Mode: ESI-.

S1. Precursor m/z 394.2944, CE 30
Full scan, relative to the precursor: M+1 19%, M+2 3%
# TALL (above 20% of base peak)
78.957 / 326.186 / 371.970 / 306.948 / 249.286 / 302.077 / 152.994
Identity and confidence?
Best ion formula, uncertain: C23H40NO4-. This scan alone may not settle the call. Some main peaks are unassigned, so the spectrum may be mixed. Elutes at 10.9 min.

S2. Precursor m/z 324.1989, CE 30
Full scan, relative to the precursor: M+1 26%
# TALL (above 20% of base peak)
237.167 [C15H25S- (C3H5NO2 lost)] / 183.010 / 197.025
# MEDIUM (5-20%)
324.200 [C18H30NO2S- precursor] / 238.170 / 198.034 / 237.189
# SHORT (below 5%)
184.019 / 99.924 / 170.210 / 212.050 / 164.852
Best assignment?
Tentatively S-farnesylcysteine, CC(C)=CCCC(C)=CCCC(C)=CCSCC(N)C(=O)O (C18H31NO2S, [M-H]-). Likely class: Prenol lipids. Confidence 0.53. Elutes at 11.0 min.
Chance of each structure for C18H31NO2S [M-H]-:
  S-farnesylcysteine, CC(C)=CCCC(C)=CCCC(C)=CCSCC(N)C(=O)O: 0.53
  CC(C)=CCCC(C)=CCCC(C)=CCSCCC(=O)NO: 0.05
  none of these: 0.42

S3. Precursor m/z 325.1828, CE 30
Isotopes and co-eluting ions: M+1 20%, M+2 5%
# TALL (above 20% of base peak)
325.183 [C18H29O3S- precursor]
# SHORT (below 5%)
183.010 / 197.026 [C9H9O3S-] / 198.034 [C9H10O3S-•]
Which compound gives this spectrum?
Likely formula C18H30O3S ([M-H]-, ion C18H29O3S-). Likely class: Benzene and substituted derivatives. Confidence 0.90. Elutes at 11.0 min.
Chance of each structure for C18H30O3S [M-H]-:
  4-dodecan-3-ylbenzenesulfonic acid, CCCCCCCCCC(CC)c1ccc(S(=O)(=O)O)cc1: 0.22
  2-dodecylbenzenesulfonic acid, CCCCCCCCCCCCc1ccccc1S(=O)(=O)O: 0.11
  Dodecylbenzenesulfonic acid, CCCCCCCCCCCCc1ccc(S(=O)(=O)O)cc1: 0.04
  none of these: 0.63

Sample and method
Organism: Homo sapiens
Time: 72 h pyruvate deprivation
Strain: RKO
Genotype: SIRT3 knockdown (shSIRT3)
Method: negative mode, HSS T3 reversed phase
Material: colorectal cancer cells
Treatment: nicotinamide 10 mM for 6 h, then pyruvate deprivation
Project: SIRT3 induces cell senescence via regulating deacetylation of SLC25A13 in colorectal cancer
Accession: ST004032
